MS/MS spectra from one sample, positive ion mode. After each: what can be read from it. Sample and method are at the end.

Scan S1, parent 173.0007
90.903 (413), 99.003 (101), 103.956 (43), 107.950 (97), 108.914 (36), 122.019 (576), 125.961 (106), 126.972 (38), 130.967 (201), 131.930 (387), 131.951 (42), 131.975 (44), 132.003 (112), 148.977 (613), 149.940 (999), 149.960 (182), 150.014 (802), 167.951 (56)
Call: Likely inorganic or metal-containing ion. Observed at 385 s.

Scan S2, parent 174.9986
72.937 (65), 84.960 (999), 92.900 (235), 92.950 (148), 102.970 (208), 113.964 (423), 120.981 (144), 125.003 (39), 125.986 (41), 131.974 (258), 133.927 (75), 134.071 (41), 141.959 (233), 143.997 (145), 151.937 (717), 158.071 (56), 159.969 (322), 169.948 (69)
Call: Likely inorganic or metal-containing ion. Observed at 370 s.

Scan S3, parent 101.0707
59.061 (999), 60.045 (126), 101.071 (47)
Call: Likely formula C4H8N2O ([M+H]+, ion C4H9N2O+). Observed at 150 s.
Peaks: m/z 59.061 C2H7N2+; m/z 60.045 C2H6NO+; m/z 101.071 C4H9N2O+ (precursor)
Possible structures for C4H8N2O [M+H]+ (probability): N-(1-aminoethylidene)acetamide, CC(=O)N=C(C)N, p=0.20; N-(methyliminomethyl)acetamide, CN=CNC(C)=O, p=0.05; something else, p=0.75

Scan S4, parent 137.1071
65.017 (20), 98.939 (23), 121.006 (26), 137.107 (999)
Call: Likely formula C8H12N2 ([M+H]+, ion C8H13N2+). Observed at 346 s.

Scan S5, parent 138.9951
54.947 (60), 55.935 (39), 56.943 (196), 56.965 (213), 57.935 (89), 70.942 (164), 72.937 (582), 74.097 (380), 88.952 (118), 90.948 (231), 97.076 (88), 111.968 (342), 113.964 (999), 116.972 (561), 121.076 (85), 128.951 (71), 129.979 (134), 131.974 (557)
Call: Likely inorganic or metal-containing ion. Observed at 144 s.

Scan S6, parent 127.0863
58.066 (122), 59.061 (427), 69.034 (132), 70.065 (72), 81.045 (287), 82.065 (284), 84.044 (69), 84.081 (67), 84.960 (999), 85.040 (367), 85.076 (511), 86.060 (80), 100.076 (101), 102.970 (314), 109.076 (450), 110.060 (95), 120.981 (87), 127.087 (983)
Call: Likely formula C6H10N2O ([M+H]+, ion C6H11N2O+). Observed at 143 s.
Peaks: m/z 58.066 C3H8N+; m/z 59.061 C2H7N2+; m/z 69.034 C4H5O+; m/z 70.065 C4H8N+; m/z 81.045 C4H5N2+; m/z 82.065 C5H8N+; m/z 84.044 C4H6NO+; m/z 84.081 C5H10N+; m/z 85.040 C3H5N2O+; m/z 85.076 C4H9N2+; m/z 86.060 C4H8NO+; m/z 100.076 C5H10NO+; m/z 109.076 C6H9N2+; m/z 110.060 C6H8NO+; m/z 127.087 C6H11N2O+ (precursor)
Possible structures for C6H10N2O [M+H]+ (probability): 2,4-dimethyl-4,5-dihydro-1H-pyrimidin-6-one, CC1=NC(C)CC(=O)N1, p=0.14; CC=CC(=O)NC(C)=N (in silico), p=0.03; something else, p=0.83

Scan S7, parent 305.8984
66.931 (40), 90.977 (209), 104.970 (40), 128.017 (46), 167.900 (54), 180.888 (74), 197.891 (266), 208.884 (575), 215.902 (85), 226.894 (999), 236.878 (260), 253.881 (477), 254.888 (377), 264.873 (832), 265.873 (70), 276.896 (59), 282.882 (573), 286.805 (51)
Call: Likely inorganic or metal-containing ion. Observed at 380 s.

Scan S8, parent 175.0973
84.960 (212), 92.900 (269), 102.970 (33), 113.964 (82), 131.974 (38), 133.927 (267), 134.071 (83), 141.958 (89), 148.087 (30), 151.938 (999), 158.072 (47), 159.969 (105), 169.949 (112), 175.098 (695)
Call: Likely inorganic or metal-containing ion. Observed at 361 s.

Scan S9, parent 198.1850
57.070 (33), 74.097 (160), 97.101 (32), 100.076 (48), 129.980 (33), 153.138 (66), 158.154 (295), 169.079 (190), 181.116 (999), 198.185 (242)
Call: Likely formula C12H23NO ([M+H]+, ion C12H24NO+). Some main peaks are unassigned, so the spectrum may be mixed. Observed at 148 s.

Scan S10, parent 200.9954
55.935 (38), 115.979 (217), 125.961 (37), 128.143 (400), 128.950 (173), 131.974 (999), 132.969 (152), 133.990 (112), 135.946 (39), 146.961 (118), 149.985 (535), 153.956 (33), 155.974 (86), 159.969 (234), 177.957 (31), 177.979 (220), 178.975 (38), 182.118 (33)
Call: Likely inorganic or metal-containing ion. Observed at 142 s.

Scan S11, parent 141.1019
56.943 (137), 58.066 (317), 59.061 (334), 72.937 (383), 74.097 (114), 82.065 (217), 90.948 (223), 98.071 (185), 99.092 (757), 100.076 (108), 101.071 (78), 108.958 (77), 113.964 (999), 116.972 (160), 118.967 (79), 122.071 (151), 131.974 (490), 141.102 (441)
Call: Likely formula C7H12N2O ([M+H]+, ion C7H13N2O+). Observed at 349 s.

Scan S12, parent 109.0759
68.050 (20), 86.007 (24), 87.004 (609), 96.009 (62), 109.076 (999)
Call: The ion is C6H9N2+. May be an in-source fragment. Observed at 346 s.

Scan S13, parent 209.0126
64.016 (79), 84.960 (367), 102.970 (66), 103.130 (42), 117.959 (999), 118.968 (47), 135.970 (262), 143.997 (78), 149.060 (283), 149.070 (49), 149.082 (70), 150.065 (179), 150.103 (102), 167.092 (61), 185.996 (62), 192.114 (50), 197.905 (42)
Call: Likely inorganic or metal-containing ion. Observed at 357 s.

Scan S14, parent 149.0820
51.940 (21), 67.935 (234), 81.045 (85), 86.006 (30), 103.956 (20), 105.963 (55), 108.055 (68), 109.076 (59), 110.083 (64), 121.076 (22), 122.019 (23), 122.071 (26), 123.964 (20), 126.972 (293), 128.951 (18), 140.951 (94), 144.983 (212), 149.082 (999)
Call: Best ion formula, uncertain: C7H9N4+. Observed at 369 s.

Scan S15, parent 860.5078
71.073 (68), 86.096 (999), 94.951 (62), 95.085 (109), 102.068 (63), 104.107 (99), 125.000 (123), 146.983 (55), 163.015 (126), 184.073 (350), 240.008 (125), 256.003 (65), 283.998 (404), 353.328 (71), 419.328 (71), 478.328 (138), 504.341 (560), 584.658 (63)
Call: Unknown. Observed at 141 s.

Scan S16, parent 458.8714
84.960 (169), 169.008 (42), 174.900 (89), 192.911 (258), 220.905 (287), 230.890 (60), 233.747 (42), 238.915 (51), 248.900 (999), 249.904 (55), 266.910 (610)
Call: Likely inorganic or metal-containing ion. Observed at 375 s.

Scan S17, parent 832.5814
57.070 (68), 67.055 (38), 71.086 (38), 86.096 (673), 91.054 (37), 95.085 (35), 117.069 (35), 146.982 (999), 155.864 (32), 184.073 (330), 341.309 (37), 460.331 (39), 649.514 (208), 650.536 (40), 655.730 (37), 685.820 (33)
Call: Likely formula C46H84NO8P ([M+Na]+, ion C46H84NNaO8P+). Likely class: Glycerophospholipids. Observed at 139 s.
Peaks: m/z 57.070 C4H9+; m/z 86.096 C5H12N+; m/z 146.982 C2H5NaO4P+

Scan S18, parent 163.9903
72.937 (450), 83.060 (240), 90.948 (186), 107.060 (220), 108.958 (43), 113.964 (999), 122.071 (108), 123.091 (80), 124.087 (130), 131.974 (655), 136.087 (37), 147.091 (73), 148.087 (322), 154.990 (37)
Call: Likely inorganic or metal-containing ion. Observed at 358 s.

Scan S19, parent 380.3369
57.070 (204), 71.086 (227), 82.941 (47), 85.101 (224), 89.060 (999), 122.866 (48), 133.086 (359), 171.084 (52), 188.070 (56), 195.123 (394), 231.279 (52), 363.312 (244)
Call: Likely 3,6,9,12-Tetraoxatetracosan-1-ol, CCCCCCCCCCCCOCCOCCOCCOCCO or a close isomer (C20H42O5, [M+NH4]+). Observed at 160 s.
Peaks: m/z 57.070 C4H9+; m/z 71.086 C5H11+; m/z 85.101 C6H13+; m/z 195.123 C8H19O5+; m/z 363.312 C20H43O5+
Possible structures for C20H42O5 [M+NH4]+ (probability): 3,6,9,12-Tetraoxatetracosan-1-ol, CCCCCCCCCCCCOCCOCCOCCOCCO, p=0.79; 2-[2-[2-[2-(5-methylundecoxy)ethoxy]ethoxy]ethoxy]ethanol, CCCCCCC(C)CCCCOCCOCCOCCOCCO, p=0.05; something else, p=0.16

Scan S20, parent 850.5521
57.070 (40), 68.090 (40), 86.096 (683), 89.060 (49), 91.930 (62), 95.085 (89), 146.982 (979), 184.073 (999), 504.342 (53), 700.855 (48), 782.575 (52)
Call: Not annotated. Observed at 145 s.

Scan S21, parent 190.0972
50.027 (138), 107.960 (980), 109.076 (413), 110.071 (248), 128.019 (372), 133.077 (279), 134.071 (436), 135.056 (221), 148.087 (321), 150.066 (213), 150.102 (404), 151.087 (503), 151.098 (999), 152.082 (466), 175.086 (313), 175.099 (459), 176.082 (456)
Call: Losses from the precursor: C2H2O to 148.087. Observed at 356 s.

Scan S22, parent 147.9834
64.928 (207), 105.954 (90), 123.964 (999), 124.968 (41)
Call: Likely inorganic or metal-containing ion. Observed at 377 s.

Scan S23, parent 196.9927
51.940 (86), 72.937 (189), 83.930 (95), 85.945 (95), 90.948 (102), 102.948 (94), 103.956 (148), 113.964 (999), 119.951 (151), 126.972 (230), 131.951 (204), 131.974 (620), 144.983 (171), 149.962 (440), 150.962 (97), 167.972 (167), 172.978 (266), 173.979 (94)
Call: Likely inorganic or metal-containing ion. Observed at 385 s.

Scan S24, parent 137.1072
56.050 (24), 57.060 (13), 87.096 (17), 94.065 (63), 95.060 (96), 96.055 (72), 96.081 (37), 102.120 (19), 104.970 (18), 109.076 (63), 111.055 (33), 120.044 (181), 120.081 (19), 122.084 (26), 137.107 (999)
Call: The ion is C8H13N2+. Observed at 158 s.
Peaks: m/z 56.050 C3H6N+; m/z 94.065 C6H8N+; m/z 95.060 C5H7N2+; m/z 96.081 C6H10N+; m/z 109.076 C6H9N2+; m/z 120.081 C8H10N+; m/z 122.084 C7H10N2+•; m/z 137.107 C8H13N2+ (precursor)

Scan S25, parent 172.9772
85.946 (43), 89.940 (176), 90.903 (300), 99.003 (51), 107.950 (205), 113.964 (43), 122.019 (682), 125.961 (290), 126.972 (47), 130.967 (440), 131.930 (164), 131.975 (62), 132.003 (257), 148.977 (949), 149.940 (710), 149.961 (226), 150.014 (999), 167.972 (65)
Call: Likely inorganic or metal-containing ion. Observed at 404 s.

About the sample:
Instrument: Q Exactive
Method: Kinetex 2.6 um C18
Run type: blank
Data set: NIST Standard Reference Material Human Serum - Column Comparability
Keywords: GNPS, NIST, Serum, Chromatography
